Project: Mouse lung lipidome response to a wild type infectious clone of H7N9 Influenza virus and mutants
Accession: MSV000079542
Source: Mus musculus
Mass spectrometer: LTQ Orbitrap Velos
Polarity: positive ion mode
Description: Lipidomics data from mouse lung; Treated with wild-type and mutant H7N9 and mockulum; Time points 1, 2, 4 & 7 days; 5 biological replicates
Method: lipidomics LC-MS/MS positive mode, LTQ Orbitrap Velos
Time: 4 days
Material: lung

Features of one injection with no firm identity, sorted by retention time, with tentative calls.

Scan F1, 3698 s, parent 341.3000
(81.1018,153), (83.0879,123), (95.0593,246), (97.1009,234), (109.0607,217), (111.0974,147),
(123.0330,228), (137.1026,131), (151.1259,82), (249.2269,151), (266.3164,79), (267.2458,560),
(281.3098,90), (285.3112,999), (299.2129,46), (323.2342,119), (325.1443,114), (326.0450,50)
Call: Small ions: 97.1009 C7H13+, 95.0593 C5H7N2+. No confident formula. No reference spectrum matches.

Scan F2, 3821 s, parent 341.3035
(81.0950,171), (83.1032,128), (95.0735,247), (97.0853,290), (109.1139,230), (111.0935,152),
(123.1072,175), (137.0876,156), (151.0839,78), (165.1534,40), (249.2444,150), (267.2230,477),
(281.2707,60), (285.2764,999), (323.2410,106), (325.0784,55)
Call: Best ion formula, uncertain: C21H41O3+. Some main peaks are unassigned, so the spectrum may be mixed.

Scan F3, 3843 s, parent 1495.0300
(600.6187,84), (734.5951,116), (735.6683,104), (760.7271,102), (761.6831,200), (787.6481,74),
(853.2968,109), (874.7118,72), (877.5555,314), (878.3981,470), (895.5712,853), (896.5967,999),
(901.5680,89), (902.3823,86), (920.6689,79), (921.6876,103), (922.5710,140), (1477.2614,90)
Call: Best ion formula, uncertain: C83H150NO17P2+. Some main peaks are unassigned, so the spectrum may be mixed.

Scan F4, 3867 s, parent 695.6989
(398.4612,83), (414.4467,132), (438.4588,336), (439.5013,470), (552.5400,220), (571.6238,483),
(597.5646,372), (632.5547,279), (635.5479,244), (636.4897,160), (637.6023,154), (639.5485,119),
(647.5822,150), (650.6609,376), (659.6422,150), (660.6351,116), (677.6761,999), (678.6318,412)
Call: Reads as inorganic or metal-containing ion. Confidence 0.65.

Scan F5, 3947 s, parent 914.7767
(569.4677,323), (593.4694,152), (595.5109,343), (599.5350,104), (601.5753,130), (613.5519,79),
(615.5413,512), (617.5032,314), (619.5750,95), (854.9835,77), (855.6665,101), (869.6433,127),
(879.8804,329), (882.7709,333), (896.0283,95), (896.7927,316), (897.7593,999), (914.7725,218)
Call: Best ion formula, uncertain: C55H105NNaO7+. This ion alone may not settle the call.

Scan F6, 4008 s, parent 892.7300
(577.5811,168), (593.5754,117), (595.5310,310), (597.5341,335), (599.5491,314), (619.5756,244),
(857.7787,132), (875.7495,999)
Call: Composition C57H98NO6+; not identified further. This scan alone may not settle the call.

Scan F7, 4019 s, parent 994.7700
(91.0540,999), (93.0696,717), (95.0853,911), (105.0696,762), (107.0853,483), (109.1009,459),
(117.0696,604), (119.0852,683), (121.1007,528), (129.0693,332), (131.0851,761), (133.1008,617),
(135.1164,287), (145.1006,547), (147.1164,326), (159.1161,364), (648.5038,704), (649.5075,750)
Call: Small ions: 159.1161 C12H15+, 147.1164 C11H15+, 145.1006 C11H13+, 135.1164 C10H15+, 133.1008 C10H13+, 131.0851 C10H11+, 129.0693 C10H9+, 121.1007 C9H13+, 119.0852 C9H11+, 117.0696 C9H9+, 109.1009 C8H13+, 107.0853 C8H11+, 105.0696 C8H9+, 95.0853 C7H11+, 93.0696 C7H9+, 91.0540 C7H7+. No confident formula. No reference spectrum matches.

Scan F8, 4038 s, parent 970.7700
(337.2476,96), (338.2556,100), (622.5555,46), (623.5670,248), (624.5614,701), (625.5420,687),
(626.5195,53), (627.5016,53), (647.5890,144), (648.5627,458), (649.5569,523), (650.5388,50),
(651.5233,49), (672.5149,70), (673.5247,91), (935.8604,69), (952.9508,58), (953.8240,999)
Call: Best ion formula, uncertain: C63H102NO6+. The selected precursor is its M+2 isotope peak. Confidence 0.74.

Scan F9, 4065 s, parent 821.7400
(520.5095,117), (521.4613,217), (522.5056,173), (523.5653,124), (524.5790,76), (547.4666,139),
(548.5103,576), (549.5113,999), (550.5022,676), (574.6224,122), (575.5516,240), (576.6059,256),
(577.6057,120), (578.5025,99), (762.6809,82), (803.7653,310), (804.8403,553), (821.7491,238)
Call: Best ion formula, uncertain: C51H98NO6+. The selected precursor is its M+1 isotope peak.

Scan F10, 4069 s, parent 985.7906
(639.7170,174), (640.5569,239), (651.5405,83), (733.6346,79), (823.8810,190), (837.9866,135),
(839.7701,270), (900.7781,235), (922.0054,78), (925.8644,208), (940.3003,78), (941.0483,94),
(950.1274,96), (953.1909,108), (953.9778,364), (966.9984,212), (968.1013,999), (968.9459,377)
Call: Composition C63H105N2O6+; not identified further. This ion alone may not settle the call.

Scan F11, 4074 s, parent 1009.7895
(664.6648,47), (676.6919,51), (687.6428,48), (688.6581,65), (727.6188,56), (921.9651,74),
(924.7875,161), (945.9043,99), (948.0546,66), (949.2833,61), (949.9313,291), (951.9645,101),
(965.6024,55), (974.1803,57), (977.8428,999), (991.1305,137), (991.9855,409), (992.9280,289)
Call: Best ion formula, uncertain: C65H105N2O6+. This ion alone may not settle the call. Some main peaks are unassigned, so the spectrum may be mixed.

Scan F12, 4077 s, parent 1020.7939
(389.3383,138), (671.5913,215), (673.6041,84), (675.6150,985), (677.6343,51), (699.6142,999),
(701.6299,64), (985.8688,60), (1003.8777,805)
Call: Composition C67H106NO6+; not identified further. Class: Glycerolipids. This scan alone may not settle the call. Confidence 0.94.
Assigned peaks: m/z 389.3383 C26H45O2+ | m/z 675.6150 C43H81NO4+• | m/z 699.6142 C45H81NO4+•

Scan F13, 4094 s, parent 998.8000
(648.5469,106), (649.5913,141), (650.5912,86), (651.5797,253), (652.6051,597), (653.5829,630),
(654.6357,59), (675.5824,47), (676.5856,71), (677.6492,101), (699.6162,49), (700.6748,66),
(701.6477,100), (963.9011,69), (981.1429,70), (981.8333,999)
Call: Best ion formula, uncertain: C65H106NO6+. The selected precursor is its M+2 isotope peak.

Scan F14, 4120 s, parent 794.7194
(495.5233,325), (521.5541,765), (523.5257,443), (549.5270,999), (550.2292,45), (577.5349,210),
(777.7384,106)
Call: Best ion formula, uncertain: C49H96NO6+.

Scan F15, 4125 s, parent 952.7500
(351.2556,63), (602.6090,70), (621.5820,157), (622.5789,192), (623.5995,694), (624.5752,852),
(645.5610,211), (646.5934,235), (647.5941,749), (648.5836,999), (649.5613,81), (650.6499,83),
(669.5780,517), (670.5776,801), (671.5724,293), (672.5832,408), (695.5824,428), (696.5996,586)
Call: Best ion formula, uncertain: C57H103NNaO8+. This ion alone may not settle the call. Confidence 0.60.
Assigned peaks: m/z 623.5995 C43H77NO+• | m/z 645.5610 C38H77O7+ | m/z 646.5934 C38H80NO6+ | m/z 648.5836 C45H76O2+• | m/z 670.5776 C43H76NO4+ | m/z 671.5724 C45H76NaO2+

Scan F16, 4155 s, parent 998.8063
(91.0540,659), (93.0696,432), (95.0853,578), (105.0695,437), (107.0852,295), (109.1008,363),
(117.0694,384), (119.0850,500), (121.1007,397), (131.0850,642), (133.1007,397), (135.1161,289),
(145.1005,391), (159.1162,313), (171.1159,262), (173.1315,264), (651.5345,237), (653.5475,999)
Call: Best ion formula, uncertain: C65H108NO6+. This scan alone may not settle the call. Confidence 0.83.
Assigned peaks: m/z 91.0540 C7H7+ | m/z 93.0696 C7H9+ | m/z 95.0853 C7H11+ | m/z 105.0695 C8H9+ | m/z 107.0852 C8H11+ | m/z 109.1008 C8H13+ | m/z 117.0694 C9H9+ | m/z 119.0850 C9H11+ | m/z 121.1007 C9H13+ | m/z 131.0850 C10H11+ | m/z 133.1007 C10H13+ | m/z 135.1161 C10H15+ | m/z 145.1005 C11H13+ | m/z 159.1162 C12H15+ | m/z 171.1159 C13H15+ | m/z 173.1315 C13H17+ | m/z 653.5475 C43H73O4+

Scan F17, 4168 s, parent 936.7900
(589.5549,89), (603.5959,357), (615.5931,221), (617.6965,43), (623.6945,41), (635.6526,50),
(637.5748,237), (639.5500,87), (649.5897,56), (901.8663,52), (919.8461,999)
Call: Best ion formula, uncertain: C60H104NO6+. The selected precursor is its M+2 isotope peak.

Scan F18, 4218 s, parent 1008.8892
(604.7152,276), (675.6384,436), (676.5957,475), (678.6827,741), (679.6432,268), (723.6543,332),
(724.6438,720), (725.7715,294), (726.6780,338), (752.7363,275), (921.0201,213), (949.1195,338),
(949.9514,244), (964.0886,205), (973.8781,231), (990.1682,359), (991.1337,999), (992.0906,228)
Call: Best ion formula, uncertain: C65H118NO6+.

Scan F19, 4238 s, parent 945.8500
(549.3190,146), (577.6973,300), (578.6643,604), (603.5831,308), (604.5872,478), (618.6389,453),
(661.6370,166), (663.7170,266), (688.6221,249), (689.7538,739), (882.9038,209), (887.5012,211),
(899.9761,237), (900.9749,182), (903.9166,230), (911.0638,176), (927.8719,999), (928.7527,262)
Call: Best ion formula, uncertain: C59H113N2O6+. This ion alone may not settle the call.

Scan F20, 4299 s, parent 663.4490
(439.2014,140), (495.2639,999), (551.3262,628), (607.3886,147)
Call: [M+H]+ of C42H63O4P, probably Tris(2,4-di-tert-butylphenyl)phosphate, CC(C)(C)c1ccc(OP(=O)(Oc2ccc(C(C)(C)C)cc2C(C)(C)C)Oc2ccc(C(C)(C)C)cc2C(C)(C)C)c(C(C)(C)C)c1. Class: Organic phosphoric acids and derivatives. Confidence 0.80.
Candidates for C42H63O4P [M+H]+, with the chance of each: Tris(2,4-di-tert-butylphenyl)phosphate, CC(C)(C)c1ccc(OP(=O)(Oc2ccc(C(C)(C)C)cc2C(C)(C)C)Oc2ccc(C(C)(C)C)cc2C(C)(C)C)c(C(C)(C)C)c1: 80% | tris(3,5-ditert-butylphenyl) phosphate, CC(C)(C)c1cc(OP(=O)(Oc2cc(C(C)(C)C)cc(C(C)(C)C)c2)Oc2cc(C(C)(C)C)cc(C(C)(C)C)c2)cc(C(C)(C)C)c1: 4% | none of these: 16%
Assigned peaks: m/z 439.2014 C26H32O4P+ | m/z 495.2639 C30H40O4P+ | m/z 551.3262 C34H48O4P+ | m/z 607.3886 C38H56O4P+

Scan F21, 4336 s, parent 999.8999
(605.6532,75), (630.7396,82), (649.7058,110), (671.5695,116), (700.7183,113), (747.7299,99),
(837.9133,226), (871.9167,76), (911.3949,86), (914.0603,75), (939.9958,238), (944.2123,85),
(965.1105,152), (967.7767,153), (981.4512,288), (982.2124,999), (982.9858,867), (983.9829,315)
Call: Best ion formula, uncertain: C63H119N2O6+. This ion alone may not settle the call.

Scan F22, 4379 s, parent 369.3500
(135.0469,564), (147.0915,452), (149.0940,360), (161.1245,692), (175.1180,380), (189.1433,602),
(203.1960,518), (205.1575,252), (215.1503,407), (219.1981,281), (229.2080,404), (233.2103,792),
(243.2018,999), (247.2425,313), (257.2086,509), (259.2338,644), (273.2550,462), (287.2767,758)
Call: Composition C27H45+; not identified further. This scan alone may not settle the call. Some main peaks are unassigned, so the spectrum may be mixed.

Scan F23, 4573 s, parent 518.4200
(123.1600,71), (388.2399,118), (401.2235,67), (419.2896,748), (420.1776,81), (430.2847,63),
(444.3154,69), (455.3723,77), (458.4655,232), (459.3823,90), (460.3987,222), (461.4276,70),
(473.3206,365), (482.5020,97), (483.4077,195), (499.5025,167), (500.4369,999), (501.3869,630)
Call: Best ion formula, uncertain: C32H56NO4+. This scan alone may not settle the call. Some main peaks are unassigned, so the spectrum may be mixed.

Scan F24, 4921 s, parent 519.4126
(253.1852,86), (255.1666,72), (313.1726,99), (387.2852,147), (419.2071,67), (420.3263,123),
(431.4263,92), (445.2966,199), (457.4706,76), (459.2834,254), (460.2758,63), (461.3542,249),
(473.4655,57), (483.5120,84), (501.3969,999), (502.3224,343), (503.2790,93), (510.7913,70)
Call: Best ion formula, uncertain: C31H55N2O4+.

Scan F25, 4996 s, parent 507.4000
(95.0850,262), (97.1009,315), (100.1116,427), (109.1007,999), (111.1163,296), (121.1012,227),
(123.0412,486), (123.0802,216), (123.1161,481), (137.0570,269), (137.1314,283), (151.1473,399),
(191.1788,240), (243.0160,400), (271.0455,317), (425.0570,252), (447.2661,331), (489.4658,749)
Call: Small ions: 151.1473 C11H19+, 137.1314 C10H17+, 123.1161 C9H15+, 123.0802 C8H11O+, 121.1012 C9H13+, 111.1163 C8H15+, 109.1007 C8H13+, 100.1116 C6H14N+, 97.1009 C7H13+, 95.0850 C7H11+. No confident formula. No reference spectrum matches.
